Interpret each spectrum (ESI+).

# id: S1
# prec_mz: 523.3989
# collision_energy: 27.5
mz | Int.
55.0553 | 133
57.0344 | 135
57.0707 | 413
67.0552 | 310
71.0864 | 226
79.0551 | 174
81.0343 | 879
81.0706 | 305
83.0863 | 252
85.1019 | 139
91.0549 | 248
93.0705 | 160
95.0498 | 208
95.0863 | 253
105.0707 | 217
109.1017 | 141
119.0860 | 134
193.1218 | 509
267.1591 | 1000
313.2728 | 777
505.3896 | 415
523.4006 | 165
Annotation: Mass differences fit H2O to 505.3896. Ion C31H55O6+, likely [M+H]+ of C31H54O6; structure open. (p = 0.82).

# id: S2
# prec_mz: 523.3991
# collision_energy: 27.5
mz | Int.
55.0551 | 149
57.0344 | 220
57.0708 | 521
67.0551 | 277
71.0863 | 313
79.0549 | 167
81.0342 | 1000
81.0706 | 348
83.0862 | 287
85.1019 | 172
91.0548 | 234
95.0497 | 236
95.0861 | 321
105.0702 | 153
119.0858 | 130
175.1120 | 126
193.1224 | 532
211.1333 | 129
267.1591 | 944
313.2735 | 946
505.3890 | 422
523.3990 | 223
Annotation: Mass differences fit H2O to 505.3890. Peaks explained: 505.3890 C31H53O5+, 313.2735 C19H37O3+, 267.1591 C15H23O4+, 193.1224 C12H17O2+, 81.0342 C5H5O+, 57.0708 C4H9+. Ion C31H55O6+, likely [M+H]+ of C31H54O6; structure open. (p = 0.82).

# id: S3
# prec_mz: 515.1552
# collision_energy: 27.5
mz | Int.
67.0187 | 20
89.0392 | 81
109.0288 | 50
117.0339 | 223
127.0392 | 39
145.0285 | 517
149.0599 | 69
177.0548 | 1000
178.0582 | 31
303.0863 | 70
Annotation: Fragments: 177.0548 C10H9O3+, 145.0285 C9H5O2+, 117.0339 C8H5O+. Ion C26H27O11+, likely [M+H]+ of C26H26O11; structure open. Likely class: Cinnamic acids and derivatives. (p = 0.70).
Structure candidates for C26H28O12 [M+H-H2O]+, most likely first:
- COc1cc(C=CC(=O)OC2C(O)C(O)C(O)C(OC(=O)C=Cc3ccc(O)c(OC)c3)C2O)ccc1O (0.09)
- COc1cc(C=CC(=O)OC2C(O)C(O)C(OC(=O)C=Cc3ccc(O)c(OC)c3)C(O)C2O)ccc1O (0.06)
- something else (0.85)

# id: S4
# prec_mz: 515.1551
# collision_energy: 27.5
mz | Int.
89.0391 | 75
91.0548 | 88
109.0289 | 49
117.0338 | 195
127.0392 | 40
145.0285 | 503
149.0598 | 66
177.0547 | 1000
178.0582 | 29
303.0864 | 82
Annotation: Peaks explained: 177.0547 C10H9O3+, 145.0285 C9H5O2+. Tentative composition C26H27O11+. Likely class: Cinnamic acids and derivatives. (p = 0.90).
Structure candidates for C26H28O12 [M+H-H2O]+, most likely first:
- COc1cc(C=CC(=O)OC2C(O)C(O)C(O)C(OC(=O)C=Cc3ccc(O)c(OC)c3)C2O)ccc1O (0.09)
- COc1cc(C=CC(=O)OC2C(O)C(O)C(OC(=O)C=Cc3ccc(O)c(OC)c3)C(O)C2O)ccc1O (0.06)
- something else (0.85)

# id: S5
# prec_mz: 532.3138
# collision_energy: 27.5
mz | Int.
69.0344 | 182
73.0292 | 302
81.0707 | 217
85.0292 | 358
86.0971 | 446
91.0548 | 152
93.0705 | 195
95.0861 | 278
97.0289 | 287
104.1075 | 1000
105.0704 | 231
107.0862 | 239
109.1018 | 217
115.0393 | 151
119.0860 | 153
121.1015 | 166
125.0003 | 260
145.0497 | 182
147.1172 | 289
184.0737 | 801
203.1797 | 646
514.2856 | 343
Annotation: Small ions: 147.1172 C11H15+, 105.0704 C8H9+, 104.1075 C5H14NO+, 97.0289 C5H5O2+, 95.0861 C7H11+. No formula scored well. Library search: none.

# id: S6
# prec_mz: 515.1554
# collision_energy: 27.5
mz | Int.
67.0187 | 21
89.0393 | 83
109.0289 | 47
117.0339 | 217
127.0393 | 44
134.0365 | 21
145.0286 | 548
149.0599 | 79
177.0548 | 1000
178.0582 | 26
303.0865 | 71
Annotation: Ion C26H27O11+, likely [M+H]+ of C26H26O11; structure open. Likely class: Cinnamic acids and derivatives. (p = 0.70).
Structure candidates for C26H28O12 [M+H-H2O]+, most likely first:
- COc1cc(C=CC(=O)OC2C(O)C(O)C(O)C(OC(=O)C=Cc3ccc(O)c(OC)c3)C2O)ccc1O (0.09)
- COc1cc(C=CC(=O)OC2C(O)C(O)C(OC(=O)C=Cc3ccc(O)c(OC)c3)C(O)C2O)ccc1O (0.06)
- something else (0.85)

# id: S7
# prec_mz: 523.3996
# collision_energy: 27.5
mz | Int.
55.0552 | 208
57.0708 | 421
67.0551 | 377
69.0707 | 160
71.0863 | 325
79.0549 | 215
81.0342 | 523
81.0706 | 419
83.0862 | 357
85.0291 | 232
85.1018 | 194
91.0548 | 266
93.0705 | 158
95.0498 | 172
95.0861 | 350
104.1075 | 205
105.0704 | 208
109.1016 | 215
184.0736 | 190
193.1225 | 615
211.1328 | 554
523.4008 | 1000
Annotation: Small ions: 109.1016 C8H13+, 105.0704 C8H9+, 104.1075 C5H14NO+, 95.0861 C7H11+, 91.0548 C7H7+. No formula scored well. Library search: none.

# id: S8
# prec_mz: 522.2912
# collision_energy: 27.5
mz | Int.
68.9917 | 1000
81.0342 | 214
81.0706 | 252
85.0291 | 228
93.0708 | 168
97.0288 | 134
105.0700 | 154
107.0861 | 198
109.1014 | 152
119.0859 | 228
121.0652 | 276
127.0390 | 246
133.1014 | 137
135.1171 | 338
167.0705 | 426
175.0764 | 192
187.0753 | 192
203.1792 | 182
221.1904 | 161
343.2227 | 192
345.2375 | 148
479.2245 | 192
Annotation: Small ions: 135.1171 C10H15+, 127.0390 C6H7O3+, 121.0652 C8H9O+, 119.0859 C9H11+, 107.0861 C8H11+. No formula scored well. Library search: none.

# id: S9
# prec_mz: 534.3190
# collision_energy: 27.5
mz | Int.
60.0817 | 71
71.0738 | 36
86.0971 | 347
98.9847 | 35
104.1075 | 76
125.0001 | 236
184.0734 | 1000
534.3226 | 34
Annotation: Assigned ions: 184.0734 C5H15NO4P+, 125.0001 C2H6O4P+, 86.0971 C5H12N+. Likely the lipid PC 18:2 (C26H48NO8P, [M+H]+). (p = 0.72).

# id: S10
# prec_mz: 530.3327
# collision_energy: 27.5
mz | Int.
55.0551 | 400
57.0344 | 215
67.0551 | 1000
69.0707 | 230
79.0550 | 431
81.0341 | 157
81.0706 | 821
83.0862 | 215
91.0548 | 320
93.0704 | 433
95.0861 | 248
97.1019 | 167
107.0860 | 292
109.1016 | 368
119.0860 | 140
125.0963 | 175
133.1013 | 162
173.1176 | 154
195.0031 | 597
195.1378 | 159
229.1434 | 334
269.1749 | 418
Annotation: Ion C27H48NO9+, likely [M+NH4]+ of C27H44O9; structure open. (p = 0.81).

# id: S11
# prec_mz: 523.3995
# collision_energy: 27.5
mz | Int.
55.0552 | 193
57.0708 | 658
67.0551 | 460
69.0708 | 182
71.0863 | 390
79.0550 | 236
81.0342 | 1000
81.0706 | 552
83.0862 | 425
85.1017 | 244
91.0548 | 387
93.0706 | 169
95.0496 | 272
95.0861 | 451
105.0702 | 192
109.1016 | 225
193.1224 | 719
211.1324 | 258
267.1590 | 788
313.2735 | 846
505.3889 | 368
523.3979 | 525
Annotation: Mass differences fit H2O to 505.3889. Ion C31H55O6+, likely [M+H]+ of C31H54O6; structure open. (p = 0.82).

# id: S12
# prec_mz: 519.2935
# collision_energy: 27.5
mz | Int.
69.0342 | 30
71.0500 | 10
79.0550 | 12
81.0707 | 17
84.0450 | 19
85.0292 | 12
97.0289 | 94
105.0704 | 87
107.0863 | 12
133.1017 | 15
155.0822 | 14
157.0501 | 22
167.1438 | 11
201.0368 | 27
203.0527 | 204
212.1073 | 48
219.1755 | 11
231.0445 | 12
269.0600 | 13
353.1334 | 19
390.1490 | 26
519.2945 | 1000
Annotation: Tentative composition C27H44NaO8+. (p = 0.72).

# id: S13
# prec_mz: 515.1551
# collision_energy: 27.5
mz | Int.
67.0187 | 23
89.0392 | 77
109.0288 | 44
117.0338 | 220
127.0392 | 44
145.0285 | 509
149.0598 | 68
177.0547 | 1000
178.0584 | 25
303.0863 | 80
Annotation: Main product ions: 177.0547 C10H9O3+, 145.0285 C9H5O2+, 117.0338 C8H5O+. Ion C26H27O11+, likely [M+H]+ of C26H26O11; structure open. Likely class: Cinnamic acids and derivatives. (p = 0.70).
Structure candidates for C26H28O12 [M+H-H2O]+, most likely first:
- COc1cc(C=CC(=O)OC2C(O)C(O)C(O)C(OC(=O)C=Cc3ccc(O)c(OC)c3)C2O)ccc1O (0.09)
- COc1cc(C=CC(=O)OC2C(O)C(O)C(OC(=O)C=Cc3ccc(O)c(OC)c3)C(O)C2O)ccc1O (0.06)
- something else (0.85)

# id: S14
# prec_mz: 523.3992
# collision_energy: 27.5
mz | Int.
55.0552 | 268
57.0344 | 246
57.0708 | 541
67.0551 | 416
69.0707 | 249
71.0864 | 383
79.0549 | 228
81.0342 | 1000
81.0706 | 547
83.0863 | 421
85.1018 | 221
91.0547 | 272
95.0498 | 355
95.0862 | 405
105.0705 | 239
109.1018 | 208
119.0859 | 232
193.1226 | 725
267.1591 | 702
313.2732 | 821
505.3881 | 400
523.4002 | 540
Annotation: Mass differences fit H2O to 505.3881. Ion C31H55O6+, likely [M+H]+ of C31H54O6; structure open. (p = 0.82).

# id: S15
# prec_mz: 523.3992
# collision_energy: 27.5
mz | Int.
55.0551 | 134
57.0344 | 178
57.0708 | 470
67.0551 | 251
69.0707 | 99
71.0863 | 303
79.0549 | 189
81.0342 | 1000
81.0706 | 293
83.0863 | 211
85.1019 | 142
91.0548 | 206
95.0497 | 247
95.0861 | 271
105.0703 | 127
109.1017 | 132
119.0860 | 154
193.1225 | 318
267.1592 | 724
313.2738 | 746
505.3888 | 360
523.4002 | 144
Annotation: Mass differences fit H2O to 505.3888. Ion C31H55O6+, likely [M+H]+ of C31H54O6; structure open. (p = 0.82).

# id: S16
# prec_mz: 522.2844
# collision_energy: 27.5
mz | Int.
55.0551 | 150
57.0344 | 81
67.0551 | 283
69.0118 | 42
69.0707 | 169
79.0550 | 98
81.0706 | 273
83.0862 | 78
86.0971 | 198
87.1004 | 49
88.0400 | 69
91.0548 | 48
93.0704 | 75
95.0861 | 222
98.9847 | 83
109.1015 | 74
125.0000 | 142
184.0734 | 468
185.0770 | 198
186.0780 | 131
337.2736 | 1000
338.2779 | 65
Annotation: A weak lead: LPS 18:2, C24H44NO9P, [M+H]+. (p = 0.53).

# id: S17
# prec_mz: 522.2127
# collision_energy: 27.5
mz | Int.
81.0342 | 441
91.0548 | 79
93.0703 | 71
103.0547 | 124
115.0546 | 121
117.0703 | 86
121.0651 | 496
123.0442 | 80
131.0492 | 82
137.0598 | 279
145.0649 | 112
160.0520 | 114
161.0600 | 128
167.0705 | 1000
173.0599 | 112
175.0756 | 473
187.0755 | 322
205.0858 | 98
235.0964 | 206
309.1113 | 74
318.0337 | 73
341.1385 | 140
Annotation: Small ions: 167.0705 C9H11O3+, 121.0651 C8H9O+, 117.0703 C9H9+, 115.0546 C9H7+, 103.0547 C8H7+. Formula candidates: C29H32NO8+, score 0.90. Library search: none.

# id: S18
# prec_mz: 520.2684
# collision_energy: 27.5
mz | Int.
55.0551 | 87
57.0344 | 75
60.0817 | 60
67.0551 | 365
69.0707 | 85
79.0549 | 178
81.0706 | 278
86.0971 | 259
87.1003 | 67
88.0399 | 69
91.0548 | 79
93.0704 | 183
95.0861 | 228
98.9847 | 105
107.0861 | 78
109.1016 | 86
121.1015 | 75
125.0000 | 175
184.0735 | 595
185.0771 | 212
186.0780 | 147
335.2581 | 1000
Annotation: Assigned ions: 335.2581 C21H35O3+, 184.0735 C5H15NO4P+, 95.0861 C7H11+, 86.0971 C5H12N+, 81.0706 C6H9+, 67.0551 C5H7+. A weak lead: LPS 18:3, C24H42NO9P, [M+H]+. (p = 0.51).

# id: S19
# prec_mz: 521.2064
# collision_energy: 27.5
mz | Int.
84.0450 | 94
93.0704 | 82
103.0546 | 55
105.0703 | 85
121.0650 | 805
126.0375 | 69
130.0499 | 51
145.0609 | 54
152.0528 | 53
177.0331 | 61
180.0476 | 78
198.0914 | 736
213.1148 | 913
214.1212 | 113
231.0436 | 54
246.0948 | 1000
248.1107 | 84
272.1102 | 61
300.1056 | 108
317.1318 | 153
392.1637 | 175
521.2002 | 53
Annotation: Mass differences fit C5H7NO3 to 392.1637. Small ions: 121.0650 C8H9O+, 105.0703 C8H9+, 103.0546 C8H7+, 93.0704 C7H9+, 84.0450 C4H6NO+. Formula candidates: C24H33N4O7S+, score 0.13. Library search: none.

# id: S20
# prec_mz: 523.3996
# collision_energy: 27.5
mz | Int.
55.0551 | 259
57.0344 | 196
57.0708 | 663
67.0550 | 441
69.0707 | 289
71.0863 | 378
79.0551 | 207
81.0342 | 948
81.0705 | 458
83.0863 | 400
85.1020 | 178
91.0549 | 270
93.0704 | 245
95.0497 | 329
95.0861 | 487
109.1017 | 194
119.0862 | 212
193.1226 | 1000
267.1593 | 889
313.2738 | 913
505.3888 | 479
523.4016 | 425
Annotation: Mass differences fit H2O to 505.3888. Ion C31H55O6+, likely [M+H]+ of C31H54O6; structure open. (p = 0.82).

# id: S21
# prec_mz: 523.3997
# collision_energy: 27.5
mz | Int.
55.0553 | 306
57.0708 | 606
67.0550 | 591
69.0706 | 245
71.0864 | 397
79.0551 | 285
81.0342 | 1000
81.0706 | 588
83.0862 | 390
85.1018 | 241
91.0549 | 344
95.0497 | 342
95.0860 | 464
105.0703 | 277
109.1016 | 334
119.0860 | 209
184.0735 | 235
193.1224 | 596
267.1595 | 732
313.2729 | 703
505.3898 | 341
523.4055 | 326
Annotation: Mass differences fit H2O to 505.3898. Small ions: 109.1016 C8H13+, 105.0703 C8H9+, 95.0860 C7H11+, 95.0497 C6H7O+, 85.1018 C6H13+. No formula scored well. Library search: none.

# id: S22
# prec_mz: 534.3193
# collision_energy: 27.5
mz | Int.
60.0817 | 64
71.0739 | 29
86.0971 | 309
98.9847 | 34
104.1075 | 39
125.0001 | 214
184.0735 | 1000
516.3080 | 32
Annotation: Likely the lipid PC 18:2 (C26H48NO8P, [M+H]+). (p = 0.72).

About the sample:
Source given for the study: Persicaria chinensis
Acquired on: Q Exactive
Project: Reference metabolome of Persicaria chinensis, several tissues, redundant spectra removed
